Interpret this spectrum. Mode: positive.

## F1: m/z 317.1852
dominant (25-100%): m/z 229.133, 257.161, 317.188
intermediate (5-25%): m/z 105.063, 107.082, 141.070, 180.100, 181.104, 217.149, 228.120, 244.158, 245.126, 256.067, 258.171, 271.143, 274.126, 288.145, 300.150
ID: Tentative composition C18H25N2O3+. A better scan would help confirm this. tR 409 s.
Fragment ions: 288.145: C16H20N2O3+•; 271.143: C16H19N2O2+ (loss of C2H6O); 258.171: C16H22N2O+•; 257.161: C16H21N2O+ (loss of C2H4O2); 245.126: C14H17N2O2+ (loss of C4H8O); 229.133: C14H17N2O+ (loss of C4H8O2); 180.100: C10H14NO2+

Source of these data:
Species: Homo sapiens
Instrument: maXis
Study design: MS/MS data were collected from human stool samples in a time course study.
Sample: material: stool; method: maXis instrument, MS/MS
Data set: Human Stool Study from Human Stool
